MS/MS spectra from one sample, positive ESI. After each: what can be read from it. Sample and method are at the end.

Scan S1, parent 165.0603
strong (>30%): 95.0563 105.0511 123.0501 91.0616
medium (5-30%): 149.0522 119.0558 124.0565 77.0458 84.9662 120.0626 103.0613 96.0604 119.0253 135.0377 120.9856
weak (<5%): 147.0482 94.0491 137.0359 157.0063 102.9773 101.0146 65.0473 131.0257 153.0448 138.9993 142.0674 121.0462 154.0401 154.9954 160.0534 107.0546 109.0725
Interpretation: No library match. No formula scored well. Precursor loses C2H2O to 123.0501, CH2O2 to 119.0558. tR 0.5 min.

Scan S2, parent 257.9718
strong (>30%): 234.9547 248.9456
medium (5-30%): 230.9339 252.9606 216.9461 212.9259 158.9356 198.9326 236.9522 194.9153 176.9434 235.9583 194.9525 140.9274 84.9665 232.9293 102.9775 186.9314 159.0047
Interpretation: Reads as inorganic or metal-containing ion. tR 0.1 min.

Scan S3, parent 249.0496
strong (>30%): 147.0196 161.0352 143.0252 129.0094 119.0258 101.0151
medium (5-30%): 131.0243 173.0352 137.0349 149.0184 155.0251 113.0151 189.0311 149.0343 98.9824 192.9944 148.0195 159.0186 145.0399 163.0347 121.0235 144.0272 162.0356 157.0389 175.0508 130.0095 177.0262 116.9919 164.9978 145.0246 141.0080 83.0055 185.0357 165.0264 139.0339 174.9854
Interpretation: Reads as calcium adduct ion (CaC11H14N2Cl+). tR 0.4 min.

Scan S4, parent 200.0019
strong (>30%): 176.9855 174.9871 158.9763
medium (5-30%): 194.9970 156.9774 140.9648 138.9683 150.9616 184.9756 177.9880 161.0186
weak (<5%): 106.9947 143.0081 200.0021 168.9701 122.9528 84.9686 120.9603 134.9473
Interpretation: Reads as inorganic or metal-containing ion. tR 0.1 min.

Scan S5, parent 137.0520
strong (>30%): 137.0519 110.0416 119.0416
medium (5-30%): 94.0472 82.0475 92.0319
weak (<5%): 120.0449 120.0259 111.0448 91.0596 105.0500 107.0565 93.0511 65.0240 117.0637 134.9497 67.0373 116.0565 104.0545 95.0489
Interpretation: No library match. No formula scored well. Precursor loses H2O to 119.0416, HCN to 110.0416, HNCO to 94.0472. tR 0.8 min.

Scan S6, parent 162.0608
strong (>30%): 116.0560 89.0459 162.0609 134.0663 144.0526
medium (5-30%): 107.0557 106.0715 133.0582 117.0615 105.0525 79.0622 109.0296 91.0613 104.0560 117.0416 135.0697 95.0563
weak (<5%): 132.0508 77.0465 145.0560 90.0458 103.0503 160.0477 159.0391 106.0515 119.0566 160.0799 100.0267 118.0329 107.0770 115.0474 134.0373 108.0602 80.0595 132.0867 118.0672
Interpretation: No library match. No formula scored well. Precursor loses CO to 134.0663, CH2O2 to 116.0560. tR 0.8 min.

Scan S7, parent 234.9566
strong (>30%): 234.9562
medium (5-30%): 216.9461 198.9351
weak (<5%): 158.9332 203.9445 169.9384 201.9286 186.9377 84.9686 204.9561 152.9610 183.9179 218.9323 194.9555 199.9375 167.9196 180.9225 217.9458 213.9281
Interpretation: Reads as inorganic or metal-containing ion. tR 0.0 min.

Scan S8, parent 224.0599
strong (>30%): 162.0608 [C6H12NO2S+ (loss of CH2O3)]
medium (5-30%): 134.0661 144.0513 116.0560 164.0399 [C5H10NO3S+ (loss of C2H4O2)] 163.0636
weak (<5%): 106.0722 107.0557 117.0619 135.0695 136.0458 145.0544 89.0462 172.0564
Interpretation: Ion formula probably C7H14NO5S+. This ion alone may not settle the call. tR 0.8 min.

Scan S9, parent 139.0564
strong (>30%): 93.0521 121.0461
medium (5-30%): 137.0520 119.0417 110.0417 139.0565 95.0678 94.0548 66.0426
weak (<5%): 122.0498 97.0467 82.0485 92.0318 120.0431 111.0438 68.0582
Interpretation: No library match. No formula scored well. Precursor loses H2O to 121.0461, CH2O2 to 93.0521. tR 0.4 min.

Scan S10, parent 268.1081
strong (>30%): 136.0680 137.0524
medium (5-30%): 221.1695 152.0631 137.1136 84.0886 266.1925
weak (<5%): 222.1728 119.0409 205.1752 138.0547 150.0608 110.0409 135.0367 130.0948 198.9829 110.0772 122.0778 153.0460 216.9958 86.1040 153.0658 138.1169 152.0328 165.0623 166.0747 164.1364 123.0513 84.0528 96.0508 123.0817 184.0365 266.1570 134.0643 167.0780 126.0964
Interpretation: Ion formula probably C10H14N5O4+. A better scan would help confirm this. Some main peaks are unassigned, so the spectrum may be mixed. tR 0.7 min.

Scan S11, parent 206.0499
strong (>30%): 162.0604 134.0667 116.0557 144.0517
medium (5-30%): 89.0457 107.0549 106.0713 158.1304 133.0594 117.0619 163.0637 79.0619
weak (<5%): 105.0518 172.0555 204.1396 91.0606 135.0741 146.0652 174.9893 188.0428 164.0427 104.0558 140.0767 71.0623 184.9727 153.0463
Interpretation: Ion formula probably C7H12NO4S+. A better scan would help confirm this. Some main peaks are unassigned, so the spectrum may be mixed. tR 0.8 min.

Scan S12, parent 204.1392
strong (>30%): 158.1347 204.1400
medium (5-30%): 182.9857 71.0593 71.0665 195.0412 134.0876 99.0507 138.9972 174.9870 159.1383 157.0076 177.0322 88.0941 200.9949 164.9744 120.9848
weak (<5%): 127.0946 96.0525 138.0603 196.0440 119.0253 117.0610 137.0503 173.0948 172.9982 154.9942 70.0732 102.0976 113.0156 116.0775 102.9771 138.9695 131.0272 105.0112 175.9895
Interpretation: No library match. No formula scored well. Precursor loses CH2O2 to 158.1347. tR 0.5 min.

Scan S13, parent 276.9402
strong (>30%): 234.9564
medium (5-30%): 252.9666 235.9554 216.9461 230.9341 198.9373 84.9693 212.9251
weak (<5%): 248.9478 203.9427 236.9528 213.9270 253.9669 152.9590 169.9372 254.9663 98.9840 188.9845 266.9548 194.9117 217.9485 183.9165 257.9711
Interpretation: Reads as inorganic or metal-containing ion. tR 0.2 min.

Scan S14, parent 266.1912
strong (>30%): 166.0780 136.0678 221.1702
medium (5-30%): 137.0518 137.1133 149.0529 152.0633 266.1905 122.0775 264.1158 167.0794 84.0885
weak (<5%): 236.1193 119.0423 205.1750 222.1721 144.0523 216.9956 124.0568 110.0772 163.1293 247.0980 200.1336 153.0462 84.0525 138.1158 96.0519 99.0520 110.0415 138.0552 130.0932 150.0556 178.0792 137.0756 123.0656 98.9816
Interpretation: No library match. Ranked ion formulas (unconfirmed): C11H28N3O2S+ 0.15. Precursor loses CH3NO to 221.1702. tR 0.7 min.

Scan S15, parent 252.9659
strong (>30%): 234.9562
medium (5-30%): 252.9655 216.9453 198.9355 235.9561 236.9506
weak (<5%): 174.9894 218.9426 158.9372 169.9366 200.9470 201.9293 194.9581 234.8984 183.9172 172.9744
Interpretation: Reads as inorganic or metal-containing ion. tR 0.0 min.

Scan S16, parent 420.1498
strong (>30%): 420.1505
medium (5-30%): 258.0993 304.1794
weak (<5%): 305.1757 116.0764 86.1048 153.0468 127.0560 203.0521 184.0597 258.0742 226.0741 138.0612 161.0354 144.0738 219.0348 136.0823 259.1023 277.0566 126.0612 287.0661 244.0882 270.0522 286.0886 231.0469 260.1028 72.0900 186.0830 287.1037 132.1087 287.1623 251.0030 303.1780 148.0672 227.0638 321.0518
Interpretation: Ion formula probably C15H27NNaO11+. A better scan would help confirm this. tR 0.6 min.

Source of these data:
Sample origin: Mus musculus
Instrument: impact
Study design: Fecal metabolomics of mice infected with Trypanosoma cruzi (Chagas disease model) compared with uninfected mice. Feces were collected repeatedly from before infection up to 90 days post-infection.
Infection phase: post
Extract: 50% methanol
Health: Chagas disease (infected)
Time: day 14 post-infection
Treatment: Trypanosoma cruzi infection (CL+Luc)
Material: feces
Method: LC-MS C18 positive ESI, maXis Impact
Latitude and longitude as deposited: 32.84 N, 117.26 W
